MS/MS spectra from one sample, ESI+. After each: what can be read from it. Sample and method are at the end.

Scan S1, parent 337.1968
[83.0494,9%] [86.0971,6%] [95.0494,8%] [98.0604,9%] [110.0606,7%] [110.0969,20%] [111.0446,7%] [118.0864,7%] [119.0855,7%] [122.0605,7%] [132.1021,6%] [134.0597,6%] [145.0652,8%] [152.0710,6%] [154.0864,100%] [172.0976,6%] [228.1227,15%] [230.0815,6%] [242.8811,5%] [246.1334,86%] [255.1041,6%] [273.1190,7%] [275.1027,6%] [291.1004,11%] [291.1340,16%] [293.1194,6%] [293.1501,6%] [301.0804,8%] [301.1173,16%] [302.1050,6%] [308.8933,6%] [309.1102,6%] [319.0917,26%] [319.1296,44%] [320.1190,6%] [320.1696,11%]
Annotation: Losses from the precursor: C3H9NO2 to 246.1334. Small ions: 172.0976 C8H14NO3+, 152.0710 C8H10NO2+, 132.1021 C6H14NO2+, 122.0605 C7H8NO+, 119.0855 C9H11+, 118.0864 C5H12NO2+, 111.0446 C6H7O2+, 110.0969 C7H12N+, 110.0606 C6H8NO+, 98.0604 C5H8NO+, 95.0494 C6H7O+, 86.0971 C5H12N+, 83.0494 C5H7O+. No confident formula. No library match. Retention time: 0.9 min.

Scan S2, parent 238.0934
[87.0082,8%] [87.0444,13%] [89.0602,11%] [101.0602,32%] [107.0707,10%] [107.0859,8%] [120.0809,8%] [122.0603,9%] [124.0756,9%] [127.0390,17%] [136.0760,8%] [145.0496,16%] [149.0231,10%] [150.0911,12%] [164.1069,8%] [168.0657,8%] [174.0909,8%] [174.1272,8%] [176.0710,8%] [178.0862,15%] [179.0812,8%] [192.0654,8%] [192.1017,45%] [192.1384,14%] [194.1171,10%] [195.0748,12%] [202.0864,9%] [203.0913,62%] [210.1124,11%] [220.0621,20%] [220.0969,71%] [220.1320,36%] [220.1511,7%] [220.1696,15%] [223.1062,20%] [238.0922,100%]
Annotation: Small ions: 168.0657 C8H10NO3+, 164.1069 C10H14NO+, 145.0496 C6H9O4+, 136.0760 C8H10NO+, 122.0603 C7H8NO+, 120.0809 C8H10N+, 107.0859 C8H11+, 107.0707 C4H11O3+, 101.0602 C5H9O2+, 89.0602 C4H9O2+, 87.0444 C4H7O2+, 87.0082 C3H3O3+. Possible markers: 89.0602 (polyethylene glycol unit). No confident formula. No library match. Retention time: 2.8 min.

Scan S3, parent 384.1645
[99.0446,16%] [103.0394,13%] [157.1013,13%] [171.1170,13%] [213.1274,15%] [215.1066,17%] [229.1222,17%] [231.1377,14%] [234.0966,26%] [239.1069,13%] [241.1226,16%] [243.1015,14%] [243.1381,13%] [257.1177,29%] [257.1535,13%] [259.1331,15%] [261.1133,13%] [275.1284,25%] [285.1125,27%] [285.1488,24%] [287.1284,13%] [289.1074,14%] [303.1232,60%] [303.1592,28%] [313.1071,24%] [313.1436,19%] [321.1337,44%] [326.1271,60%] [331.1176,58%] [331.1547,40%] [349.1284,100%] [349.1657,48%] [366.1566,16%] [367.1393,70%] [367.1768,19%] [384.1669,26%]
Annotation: C18H26NO8+; most likely C18H22O8 as [M+NH4]+. No structure assigned. Retention time: 4.3 min.
Fragment ions: 384.1669 = C18H26NO8+ precursor; 367.1393 = C18H23O8+ loss of NH3; 349.1284 = C18H21O7+ loss of H2O + NH3; 331.1176 = C18H19O6+ loss of 2 H2O + NH3; 321.1337 = C17H21O6+ loss of CH5NO2; 313.1071 = C18H17O5+ loss of H9NO3; 303.1232 = C17H19O5+ loss of CH7NO3; 289.1074 = C16H17O5+ loss of C2H9NO3; 287.1284 = C17H19O4+ loss of CH7NO4; 285.1125 = C17H17O4+ loss of CH9NO4; 275.1284 = C16H19O4+; 261.1133 = C15H17O4+; 259.1331 = C16H19O3+; 257.1535 = C17H21O2+; 257.1177 = C16H17O3+; 243.1381 = C16H19O2+; 243.1015 = C15H15O3+; 241.1226 = C16H17O2+; 239.1069 = C16H15O2+; 231.1377 = C15H19O2+; 229.1222 = C15H17O2+; 215.1066 = C14H15O2+; 213.1274 = C15H17O+; 171.1170 = C13H15+; 157.1013 = C12H13+; 103.0394 = C4H7O3+; 99.0446 = C5H7O2+

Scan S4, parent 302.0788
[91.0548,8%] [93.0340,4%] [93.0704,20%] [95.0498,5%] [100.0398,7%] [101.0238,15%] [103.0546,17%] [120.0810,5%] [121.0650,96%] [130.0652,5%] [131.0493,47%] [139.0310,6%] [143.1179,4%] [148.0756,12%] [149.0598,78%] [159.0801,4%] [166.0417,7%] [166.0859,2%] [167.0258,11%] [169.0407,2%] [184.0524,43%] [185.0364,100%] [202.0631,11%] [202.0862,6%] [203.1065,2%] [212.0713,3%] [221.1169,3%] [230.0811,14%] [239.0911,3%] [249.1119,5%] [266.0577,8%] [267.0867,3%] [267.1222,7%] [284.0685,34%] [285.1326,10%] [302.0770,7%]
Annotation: C13H17ClNO5+; most likely C13H16ClNO5 as [M+H]+. No structure assigned. Retention time: 3.4 min.
Structure candidates for C13H16ClNO5 [M+H]+, most likely first: CNC(=O)OC1OC=C(C(=O)OC)C2CC=C(CCl)C12 (0.44); not listed (0.56)
Fragment ions: 302.0770 = C13H17ClNO5+ precursor; 284.0685 = C13H15ClNO4+ loss of H2O; 266.0577 = C13H13ClNO3+ loss of 2 H2O; 230.0811 = C13H12NO3+ loss of H5ClO2; 202.0862 = C12H12NO2+ loss of CH5ClO3; 202.0631 = C9H13ClNO2+; 185.0364 = C9H10ClO2+; 184.0524 = C9H11ClNO+; 167.0258 = C9H8ClO+; 166.0417 = C9H9ClN+; 149.0598 = C9H9O2+; 148.0756 = C9H10NO+; 139.0310 = C8H8Cl+; 131.0493 = C9H7O+; 130.0652 = C9H8N+; 121.0650 = C8H9O+; 120.0810 = C8H10N+; 103.0546 = C8H7+; 101.0238 = C4H5O3+; 100.0398 = C4H6NO2+; 95.0498 = C6H7O+; 93.0704 = C7H9+; 91.0548 = C7H7+

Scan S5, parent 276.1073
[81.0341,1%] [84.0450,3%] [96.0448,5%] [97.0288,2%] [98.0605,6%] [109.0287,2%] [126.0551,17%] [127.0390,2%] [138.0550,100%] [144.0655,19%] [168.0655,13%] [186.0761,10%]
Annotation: Likely N-Acetylmuramic Acid, CC(=O)NC1C(O)OC(CO)C(O)C1OC(C)C(=O)O (C11H19NO8, [M+H-H2O]+). Likely class: Organooxygen compounds. Retention time: 1.4 min.
Structure candidates, most likely first: N-Acetylmuramic Acid, CC(=O)NC1C(O)OC(CO)C(O)C1OC(C)C(=O)O as [M+H-H2O]+ (0.77); CC(O)=NC1C2OCC(O2)C(O)C1OC(C)C(=O)O as [M+H]+ (0.13); not listed (0.10)
Fragment ions: 186.0761 = C8H12NO4+ loss of C3H6O3; 168.0655 = C8H10NO3+; 144.0655 = C6H10NO3+; 138.0550 = C7H8NO2+; 126.0551 = C6H8NO2+; 98.0605 = C5H8NO+; 96.0448 = C5H6NO+

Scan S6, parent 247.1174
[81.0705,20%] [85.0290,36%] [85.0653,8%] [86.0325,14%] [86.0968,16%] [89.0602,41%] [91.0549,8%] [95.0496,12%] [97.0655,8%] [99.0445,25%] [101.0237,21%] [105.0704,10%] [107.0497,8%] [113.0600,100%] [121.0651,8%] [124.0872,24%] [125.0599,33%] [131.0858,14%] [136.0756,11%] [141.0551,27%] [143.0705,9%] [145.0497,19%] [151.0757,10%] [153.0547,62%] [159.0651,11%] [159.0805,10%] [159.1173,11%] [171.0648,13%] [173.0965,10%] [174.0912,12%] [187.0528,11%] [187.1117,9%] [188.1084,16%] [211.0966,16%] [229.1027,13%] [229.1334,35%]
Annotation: Losses from the precursor: 2 H2O to 211.0966. Small ions: 174.0912 C11H12NO+, 159.1173 C12H15+, 145.0497 C6H9O4+, 143.0705 C7H11O3+, 141.0551 C7H9O3+, 136.0756 C8H10NO+, 125.0599 C7H9O2+, 124.0872 C6H10N3+, 113.0600 C6H9O2+, 107.0497 C7H7O+, 105.0704 C8H9+, 101.0237 C4H5O3+, 99.0445 C5H7O2+, 95.0496 C6H7O+, 89.0602 C4H9O2+, 86.0968 C5H12N+, 85.0653 C5H9O+, 85.0290 C4H5O2+. Possible markers: 89.0602 (polyethylene glycol unit), 86.0968 (leucine or isoleucine immonium). No confident formula. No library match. Retention time: 3.2 min.

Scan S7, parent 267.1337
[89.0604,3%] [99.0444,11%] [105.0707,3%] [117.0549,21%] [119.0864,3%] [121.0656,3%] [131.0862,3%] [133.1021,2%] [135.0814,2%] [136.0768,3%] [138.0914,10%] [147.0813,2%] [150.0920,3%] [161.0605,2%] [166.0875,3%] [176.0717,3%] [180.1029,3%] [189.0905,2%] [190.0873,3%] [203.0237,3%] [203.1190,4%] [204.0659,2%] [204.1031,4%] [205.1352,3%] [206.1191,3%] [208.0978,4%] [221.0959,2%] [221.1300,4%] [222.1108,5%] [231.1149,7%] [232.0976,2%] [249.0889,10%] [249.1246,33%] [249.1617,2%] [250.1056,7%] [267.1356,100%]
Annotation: Best ion formula, uncertain: C13H19N2O4+. Retention time: 2.2 min.
Fragment ions: 267.1356 = C13H19N2O4+ precursor; 249.1246 = C13H17N2O3+ loss of H2O; 232.0976 = C13H14NO3+ loss of H2O + NH3; 208.0978 = C11H14NO3+ loss of C2H5NO; 204.1031 = C12H14NO2+ loss of CH5NO2; 204.0659 = C11H10NO3+ loss of C2H9NO; 203.1190 = C12H15N2O+ loss of CH2O2 + H2O; 190.0873 = C11H12NO2+ loss of C2H7NO2; 189.0905 = C12H13O2+ loss of CH6N2O2; 180.1029 = C10H14NO2+ loss of C3H5NO2; 176.0717 = C10H10NO2+ loss of C3H9NO2; 166.0875 = C9H12NO2+; 161.0605 = C10H9O2+; 150.0920 = C9H12NO+; 147.0813 = C10H11O+; 138.0914 = C8H12NO+; 136.0768 = C8H10NO+; 135.0814 = C9H11O+; 133.1021 = C10H13+; 131.0862 = C10H11+; 121.0656 = C8H9O+; 119.0864 = C9H11+; 117.0549 = C5H9O3+; 105.0707 = C8H9+; 99.0444 = C5H7O2+; 89.0604 = C4H9O2+

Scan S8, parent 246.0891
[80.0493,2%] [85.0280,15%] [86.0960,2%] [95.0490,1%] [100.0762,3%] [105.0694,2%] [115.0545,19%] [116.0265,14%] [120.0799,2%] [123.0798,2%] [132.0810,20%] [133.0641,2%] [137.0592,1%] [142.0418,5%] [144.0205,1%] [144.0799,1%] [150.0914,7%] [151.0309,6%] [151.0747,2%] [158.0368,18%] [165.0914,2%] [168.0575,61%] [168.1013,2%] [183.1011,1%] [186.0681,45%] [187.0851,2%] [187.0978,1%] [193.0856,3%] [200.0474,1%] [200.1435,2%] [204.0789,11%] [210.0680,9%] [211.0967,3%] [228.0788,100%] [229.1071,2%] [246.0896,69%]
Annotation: C11H17ClNO3+; most likely C11H16ClNO3 as [M+H]+. No structure assigned. Retention time: 2.8 min.
Fragment ions: 246.0896 = C11H17ClNO3+ precursor; 228.0788 = C11H15ClNO2+ loss of H2O; 210.0680 = C11H13ClNO+ loss of 2 H2O; 204.0789 = C9H15ClNO2+ loss of C2H2O; 186.0681 = C9H13ClNO+ loss of C2H4O2; 168.0575 = C9H11ClN+ loss of C2H6O3; 158.0368 = C7H9ClNO+ loss of C4H8O2; 151.0309 = C9H8Cl+ loss of C2H9NO3; 150.0914 = C9H12NO+ loss of C2H5ClO2; 142.0418 = C7H9ClN+; 132.0810 = C9H10N+; 116.0265 = C5H7ClN+; 115.0545 = C9H7+; 85.0280 = C4H5O2+

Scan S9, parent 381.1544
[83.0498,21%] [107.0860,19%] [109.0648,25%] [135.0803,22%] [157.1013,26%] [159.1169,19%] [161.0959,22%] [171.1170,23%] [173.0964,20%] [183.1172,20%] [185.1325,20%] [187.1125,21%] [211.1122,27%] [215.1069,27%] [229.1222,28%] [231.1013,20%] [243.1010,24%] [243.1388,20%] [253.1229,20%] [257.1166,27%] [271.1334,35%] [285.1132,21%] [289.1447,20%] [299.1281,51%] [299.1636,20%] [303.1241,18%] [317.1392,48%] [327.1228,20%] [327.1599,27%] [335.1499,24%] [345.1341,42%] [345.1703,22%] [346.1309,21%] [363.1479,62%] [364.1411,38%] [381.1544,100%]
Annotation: Best ion formula, uncertain: C19H25O8+. Retention time: 4.3 min.
Fragment ions: 381.1544 = C19H25O8+ precursor; 345.1341 = C19H21O6+ loss of 2 H2O; 335.1499 = C18H23O6+ loss of CH2O2; 327.1228 = C19H19O5+ loss of 3 H2O; 317.1392 = C18H21O5+ loss of CH2O2 + H2O; 303.1241 = C17H19O5+ loss of C2H6O3; 299.1281 = C18H19O4+ loss of CH6O4; 289.1447 = C17H21O4+ loss of C2H4O4; 285.1132 = C17H17O4+ loss of C2H8O4; 271.1334 = C17H19O3+; 253.1229 = C17H17O2+; 243.1388 = C16H19O2+; 231.1013 = C14H15O3+; 229.1222 = C15H17O2+; 215.1069 = C14H15O2+; 211.1122 = C15H15O+; 187.1125 = C13H15O+; 185.1325 = C14H17+; 183.1172 = C14H15+; 173.0964 = C12H13O+; 171.1170 = C13H15+; 161.0959 = C11H13O+; 159.1169 = C12H15+; 157.1013 = C12H13+; 135.0803 = C9H11O+; 109.0648 = C7H9O+; 107.0860 = C8H11+; 83.0498 = C5H7O+

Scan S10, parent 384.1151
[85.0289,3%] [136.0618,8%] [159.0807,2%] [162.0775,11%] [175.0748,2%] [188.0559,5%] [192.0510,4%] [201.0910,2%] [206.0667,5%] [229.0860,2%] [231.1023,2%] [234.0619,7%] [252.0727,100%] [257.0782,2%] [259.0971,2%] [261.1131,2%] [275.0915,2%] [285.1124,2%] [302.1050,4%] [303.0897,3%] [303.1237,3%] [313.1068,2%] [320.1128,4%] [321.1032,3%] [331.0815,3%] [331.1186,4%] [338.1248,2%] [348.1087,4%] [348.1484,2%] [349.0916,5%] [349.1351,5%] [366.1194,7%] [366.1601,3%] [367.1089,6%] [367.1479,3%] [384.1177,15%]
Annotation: Tentatively S-N6-succinyladenosine, O=C(O)CC(Nc1ncnc2c1ncn2C1OC(CO)C(O)C1O)C(=O)O (C14H17N5O8, [M+H]+). Likely class: Purine nucleosides. Retention time: 2.1 min.
Structure candidates for C14H17N5O8 [M+H]+, most likely first: S-N6-succinyladenosine, O=C(O)CC(Nc1ncnc2c1ncn2C1OC(CO)C(O)C1O)C(=O)O (0.52); not listed (0.48)
Fragment ions: 384.1177 = C14H18N5O8+ precursor; 252.0727 = C9H10N5O4+; 188.0559 = C7H10NO5+; 162.0775 = C7H8N5+; 136.0618 = C5H6N5+

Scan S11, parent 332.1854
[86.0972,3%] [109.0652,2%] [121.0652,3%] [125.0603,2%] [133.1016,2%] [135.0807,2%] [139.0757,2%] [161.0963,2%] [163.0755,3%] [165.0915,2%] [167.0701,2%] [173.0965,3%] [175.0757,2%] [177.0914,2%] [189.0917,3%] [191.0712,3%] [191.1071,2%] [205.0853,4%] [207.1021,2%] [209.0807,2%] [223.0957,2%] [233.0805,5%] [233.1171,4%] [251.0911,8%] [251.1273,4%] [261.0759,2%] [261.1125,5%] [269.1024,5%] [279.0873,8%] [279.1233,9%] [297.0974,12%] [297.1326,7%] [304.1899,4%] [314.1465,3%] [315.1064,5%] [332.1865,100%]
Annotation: Small ions: 165.0915 C10H13O2+, 139.0757 C8H11O2+, 135.0807 C9H11O+, 133.1016 C10H13+, 125.0603 C7H9O2+, 121.0652 C8H9O+, 109.0652 C7H9O+. No confident formula. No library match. Retention time: 2.8 min.

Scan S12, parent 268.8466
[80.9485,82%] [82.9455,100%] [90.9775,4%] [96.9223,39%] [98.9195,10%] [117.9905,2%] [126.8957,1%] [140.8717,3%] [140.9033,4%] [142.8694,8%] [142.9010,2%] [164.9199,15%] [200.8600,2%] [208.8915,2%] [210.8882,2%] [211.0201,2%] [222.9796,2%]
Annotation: Reads as inorganic or metal-containing ion. Retention time: 0.6 min.

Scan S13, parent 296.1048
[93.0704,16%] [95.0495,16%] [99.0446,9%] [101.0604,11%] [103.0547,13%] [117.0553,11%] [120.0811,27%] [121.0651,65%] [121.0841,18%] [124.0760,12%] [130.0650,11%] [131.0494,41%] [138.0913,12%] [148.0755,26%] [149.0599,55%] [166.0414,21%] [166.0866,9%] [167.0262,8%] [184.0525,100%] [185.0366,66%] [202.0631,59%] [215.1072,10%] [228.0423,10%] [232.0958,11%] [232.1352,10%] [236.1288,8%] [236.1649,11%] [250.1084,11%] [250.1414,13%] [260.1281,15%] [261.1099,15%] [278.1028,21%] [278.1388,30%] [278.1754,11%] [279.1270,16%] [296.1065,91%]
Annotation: Best ion formula, uncertain: C15H19ClNO3+. Retention time: 4.0 min.
Structure candidates for C15H20ClNO4 [M+H-H2O]+, most likely first: Marizomib, CC12OC(=O)C1(C(O)C1C=CCCC1)NC(=O)C2CCCl (0.10); not listed (0.90)
Fragment ions: 296.1065 = C15H19ClNO3+ precursor; 260.1281 = C15H18NO3+ loss of HCl; 236.1288 = C13H18NO3+ loss of C2HCl; 228.0423 = C10H11ClNO3+ loss of C5H8; 215.1072 = C14H15O2+ loss of CH4ClNO; 202.0631 = C9H13ClNO2+ loss of C6H6O; 185.0366 = C9H10ClO2+; 184.0525 = C9H11ClNO+; 167.0262 = C9H8ClO+; 166.0866 = C9H12NO2+; 166.0414 = C9H9ClN+; 149.0599 = C9H9O2+; 148.0755 = C9H10NO+; 138.0913 = C8H12NO+; 131.0494 = C9H7O+; 130.0650 = C9H8N+; 124.0760 = C7H10NO+; 121.0651 = C8H9O+; 120.0811 = C8H10N+; 117.0553 = C5H9O3+; 103.0547 = C8H7+; 101.0604 = C5H9O2+; 99.0446 = C5H7O2+; 95.0495 = C6H7O+; 93.0704 = C7H9+

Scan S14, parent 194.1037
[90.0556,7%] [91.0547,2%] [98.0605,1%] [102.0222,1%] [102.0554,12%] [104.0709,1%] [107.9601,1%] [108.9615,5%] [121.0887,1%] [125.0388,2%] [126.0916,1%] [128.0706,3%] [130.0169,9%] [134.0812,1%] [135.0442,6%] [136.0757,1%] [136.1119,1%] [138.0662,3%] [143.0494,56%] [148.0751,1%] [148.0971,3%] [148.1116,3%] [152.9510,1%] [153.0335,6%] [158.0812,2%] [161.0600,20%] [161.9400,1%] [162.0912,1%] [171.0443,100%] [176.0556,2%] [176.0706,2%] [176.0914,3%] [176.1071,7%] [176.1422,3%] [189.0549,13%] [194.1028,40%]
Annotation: Best ion formula, uncertain: C7H16NO5+. Much of the strong signal is not assigned to this ion. Retention time: 0.6 min.

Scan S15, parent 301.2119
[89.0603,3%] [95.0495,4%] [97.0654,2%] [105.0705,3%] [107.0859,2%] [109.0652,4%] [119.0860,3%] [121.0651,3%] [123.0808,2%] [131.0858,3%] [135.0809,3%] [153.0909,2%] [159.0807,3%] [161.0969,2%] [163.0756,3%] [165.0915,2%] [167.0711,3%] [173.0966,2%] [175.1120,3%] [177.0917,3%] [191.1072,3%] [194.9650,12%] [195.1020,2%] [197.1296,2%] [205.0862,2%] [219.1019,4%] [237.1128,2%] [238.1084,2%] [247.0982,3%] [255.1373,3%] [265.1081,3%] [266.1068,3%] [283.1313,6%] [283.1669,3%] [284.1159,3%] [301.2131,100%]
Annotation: Small ions: 123.0808 C8H11O+, 109.0652 C7H9O+, 107.0859 C8H11+, 97.0654 C6H9O+, 95.0495 C6H7O+, 89.0603 C4H9O2+. Possible markers: 89.0603 (polyethylene glycol unit). No confident formula. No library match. Retention time: 3.2 min.

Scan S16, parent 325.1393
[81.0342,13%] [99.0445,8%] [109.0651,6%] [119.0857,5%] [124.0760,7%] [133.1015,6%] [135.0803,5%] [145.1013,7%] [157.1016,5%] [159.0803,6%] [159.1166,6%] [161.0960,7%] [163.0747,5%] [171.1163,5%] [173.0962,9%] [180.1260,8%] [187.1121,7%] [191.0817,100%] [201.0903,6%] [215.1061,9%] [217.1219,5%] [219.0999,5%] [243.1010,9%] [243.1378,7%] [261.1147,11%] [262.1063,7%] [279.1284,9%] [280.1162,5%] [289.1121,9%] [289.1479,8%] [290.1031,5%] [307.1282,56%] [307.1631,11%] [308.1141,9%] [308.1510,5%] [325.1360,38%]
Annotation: Likely Quinoxalinedione + 2Methyl +, Cc1cc2[nH]c(=O)c(=O)n(CC(O)C(O)C(O)CO)c2cc1C or a close isomer (C15H20N2O6, [M+H]+). Retention time: 3.8 min.
Structure candidates for C15H20N2O6 [M+H]+, most likely first: Quinoxalinedione + 2Methyl +, Cc1cc2[nH]c(=O)c(=O)n(CC(O)C(O)C(O)CO)c2cc1C (0.27); not listed (0.73)
Fragment ions: 308.1141 = C15H18NO6+ loss of NH3; 290.1031 = C15H16NO5+ loss of H2O + NH3; 217.1219 = C14H17O2+; 215.1061 = C14H15O2+; 191.0817 = C10H11N2O2+; 187.1121 = C13H15O+; 173.0962 = C12H13O+; 171.1163 = C13H15+; 163.0747 = C10H11O2+; 161.0960 = C11H13O+; 159.1166 = C12H15+; 159.0803 = C11H11O+; 157.1016 = C12H13+; 145.1013 = C11H13+; 135.0803 = C9H11O+; 133.1015 = C10H13+; 124.0760 = C7H10NO+; 119.0857 = C9H11+; 109.0651 = C7H9O+; 99.0445 = C5H7O2+; 81.0342 = C5H5O+

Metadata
Source given for the study: environmental samples
MS platform: Q Exactive
Depth (m): 10
Material: seawater dissolved organic matter
Extract: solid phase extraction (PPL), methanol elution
Method: C18 reverse phase, Q Exactive
Setting: nearshore
Data set: DOM samples from Aruba 2019
Accession: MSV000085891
